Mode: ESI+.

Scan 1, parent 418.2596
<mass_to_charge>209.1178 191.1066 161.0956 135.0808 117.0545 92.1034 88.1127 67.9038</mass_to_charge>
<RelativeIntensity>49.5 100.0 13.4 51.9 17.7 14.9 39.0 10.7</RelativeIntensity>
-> Tentative composition C24H36NO5+. This scan alone may not settle the call. (p = 0.79) The spectrum may be mixed. Retention 4.1 min. Energy setting: 30.
Peak formulas, by exact mass: 117.0545: C5H9O3+; 135.0808: C9H11O+; 209.1178: C12H17O3+

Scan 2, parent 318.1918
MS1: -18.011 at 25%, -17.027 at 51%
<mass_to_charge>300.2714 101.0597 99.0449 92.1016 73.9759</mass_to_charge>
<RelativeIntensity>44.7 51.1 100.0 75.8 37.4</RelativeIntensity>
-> Tentative composition C15H28NO6+. This scan alone may not settle the call. Some main peaks are unassigned, so the spectrum may be mixed. Retention 4.1 min. Energy setting: 30.

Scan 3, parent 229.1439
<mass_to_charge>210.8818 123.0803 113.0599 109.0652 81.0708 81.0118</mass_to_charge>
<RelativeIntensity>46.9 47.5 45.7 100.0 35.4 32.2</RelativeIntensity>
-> Tentative composition C12H21O4+. This scan alone may not settle the call. (p = 0.85) The spectrum may be mixed. Retention 4.1 min. Energy setting: 30.
Peak formulas, by exact mass: 81.0708: C6H9+; 109.0652: C7H9O+; 113.0599: C6H9O2+; 123.0803: C8H11O+

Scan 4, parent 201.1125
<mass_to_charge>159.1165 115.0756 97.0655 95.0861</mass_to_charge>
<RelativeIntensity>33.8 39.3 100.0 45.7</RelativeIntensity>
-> Tentative composition C10H17O4+. (p = 0.62) The spectrum may be mixed. Retention 4.1 min. Energy setting: 30.
Peak formulas, by exact mass: 95.0861: C7H11+; 97.0655: C6H9O+; 115.0756: C6H11O2+

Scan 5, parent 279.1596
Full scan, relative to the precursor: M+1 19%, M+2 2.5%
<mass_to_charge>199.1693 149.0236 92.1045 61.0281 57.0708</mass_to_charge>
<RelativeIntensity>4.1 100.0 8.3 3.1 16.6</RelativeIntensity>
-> Tentatively Dibutyl phthalate, CCCCOC(=O)c1ccccc1C(=O)OCCCC or a related isomer (C16H22O4, [M+H]+). Class: Benzene and substituted derivatives. (p = 0.52). Retention 4.1 min. Energy setting: 30.
Peak formulas, by exact mass: 57.0708: C4H9+; 149.0236: C8H5O3+
Structure candidates for C16H22O4 [M+H]+, most likely first: Dibutyl phthalate, CCCCOC(=O)c1ccccc1C(=O)OCCCC: 0.48; Diisobutyl phthalate, CC(C)COC(=O)c1ccccc1C(=O)OCC(C)C: 0.12; MEHP, CCCCC(CC)COC(=O)c1ccccc1C(=O)O: 0.05; Octyl hydrogen phthalate, CCCCCCCCOC(=O)c1ccccc1C(=O)O: 0.04; not listed: 0.31

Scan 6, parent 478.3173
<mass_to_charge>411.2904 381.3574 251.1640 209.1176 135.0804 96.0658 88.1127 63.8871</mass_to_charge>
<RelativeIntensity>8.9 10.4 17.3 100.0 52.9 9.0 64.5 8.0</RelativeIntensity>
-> Tentative composition C27H44NO6+. Class: Benzene and substituted derivatives. (p = 0.81) The spectrum may be mixed. Retention 4.1 min. Energy setting: 30.
Peak formulas, by exact mass: 135.0804: C9H11O+; 209.1176: C12H17O3+

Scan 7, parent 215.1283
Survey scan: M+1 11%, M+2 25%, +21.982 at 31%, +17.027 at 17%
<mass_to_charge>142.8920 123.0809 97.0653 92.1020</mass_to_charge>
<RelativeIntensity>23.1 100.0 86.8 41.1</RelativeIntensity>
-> Likely formula C11H18O4 ([M+H]+, ion C11H19O4+). (p = 0.76). Retention 4.1 min. Energy setting: 30.
Peak formulas, by exact mass: 97.0653: C6H9O+; 123.0809: C8H11O+

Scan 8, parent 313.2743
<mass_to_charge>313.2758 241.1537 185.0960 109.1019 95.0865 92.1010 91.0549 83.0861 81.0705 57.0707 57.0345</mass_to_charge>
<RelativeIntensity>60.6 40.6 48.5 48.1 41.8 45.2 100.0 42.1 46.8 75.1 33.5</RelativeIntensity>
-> Likely formula C19H36O3 ([M+H]+, ion C19H37O3+). (p = 0.85) The spectrum may be mixed. Retention 4.1 min. Energy setting: 30.
Peak formulas, by exact mass: 57.0345: C3H5O+; 57.0707: C4H9+; 81.0705: C6H9+; 83.0861: C6H11+; 91.0549: C7H7+; 95.0865: C7H11+; 109.1019: C8H13+; 313.2758: C19H37O3+ precursor

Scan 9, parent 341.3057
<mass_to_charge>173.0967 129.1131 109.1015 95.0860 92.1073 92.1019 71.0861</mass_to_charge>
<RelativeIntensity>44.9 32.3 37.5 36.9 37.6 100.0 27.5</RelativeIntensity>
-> Tentative composition C21H41O3+. Some main peaks are unassigned, so the spectrum may be mixed. The spectrum may be mixed. Retention 4.1 min. Energy setting: 30.

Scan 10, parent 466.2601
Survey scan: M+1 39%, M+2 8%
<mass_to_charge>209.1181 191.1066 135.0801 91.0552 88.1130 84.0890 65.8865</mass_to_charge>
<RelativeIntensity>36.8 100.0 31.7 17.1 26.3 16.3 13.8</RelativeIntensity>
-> Tentative composition C28H36NO5+. This scan alone may not settle the call. Retention 4.1 min. Energy setting: 30.

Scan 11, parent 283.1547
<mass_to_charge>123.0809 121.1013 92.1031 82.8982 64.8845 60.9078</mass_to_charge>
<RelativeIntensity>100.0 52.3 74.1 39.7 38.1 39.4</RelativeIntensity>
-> Tentative composition C15H23O5+. This scan alone may not settle the call. Some main peaks are unassigned, so the spectrum may be mixed. The spectrum may be mixed. Retention 4.1 min. Energy setting: 30.

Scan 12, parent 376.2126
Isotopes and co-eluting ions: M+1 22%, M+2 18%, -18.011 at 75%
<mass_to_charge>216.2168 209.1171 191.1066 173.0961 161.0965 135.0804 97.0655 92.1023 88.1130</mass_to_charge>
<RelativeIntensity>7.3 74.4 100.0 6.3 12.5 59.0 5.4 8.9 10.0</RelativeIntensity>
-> The ion is C21H30NO5+. Another ion of the same compound would help confirm this. Retention 4.1 min. Energy setting: 30.

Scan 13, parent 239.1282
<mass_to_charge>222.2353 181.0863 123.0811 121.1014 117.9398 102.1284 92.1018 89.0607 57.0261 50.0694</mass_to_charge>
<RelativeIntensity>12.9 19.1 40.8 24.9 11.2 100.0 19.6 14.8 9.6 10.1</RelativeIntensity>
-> The ion is C13H19O4+. May be an in-source fragment. Some main peaks are unassigned, so the spectrum may be mixed. The spectrum may be mixed. Retention 4.1 min. Energy setting: 30.

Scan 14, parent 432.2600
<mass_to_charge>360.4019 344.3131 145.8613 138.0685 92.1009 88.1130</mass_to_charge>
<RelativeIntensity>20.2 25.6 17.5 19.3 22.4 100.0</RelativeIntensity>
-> Fragments with one fitting formula: 88.1130 C5H14N+. Ranked ion formulas (unconfirmed): C21H38NO8+ (score 0.17, explains 44%). The spectrum may be mixed. Retention 4.1 min. Energy setting: 30.

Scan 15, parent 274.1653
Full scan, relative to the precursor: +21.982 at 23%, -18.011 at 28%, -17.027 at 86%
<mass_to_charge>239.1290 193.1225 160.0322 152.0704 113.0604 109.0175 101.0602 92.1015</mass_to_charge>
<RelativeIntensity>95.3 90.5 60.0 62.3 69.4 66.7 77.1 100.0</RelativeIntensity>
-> Likely formula C13H20O5 ([M+NH4]+, ion C13H24NO5+). (p = 0.87). Retention 4.2 min. Energy setting: 30.
Peak formulas, by exact mass: 101.0602: C5H9O2+; 113.0604: C6H9O2+; 193.1225: C12H17O2+; 239.1290: C13H19O4+

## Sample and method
Organism or sample type: Homo sapiens
Mass spectrometer: Thermo Q Exactive Orbitrap
Material: melanoma cells
Method: positive ion mode, C18 reversed phase
Strain: A375
Extract: methanol
Run details: chromatography: Reversed phase; Phenomenex Kinetex C18 (30 x 2.1mm,1.7 um)
Study: Ranolazine induced metabolic rewiring improves melanoma responses to targeted therapy and immunotherapy - lipidomics
Repository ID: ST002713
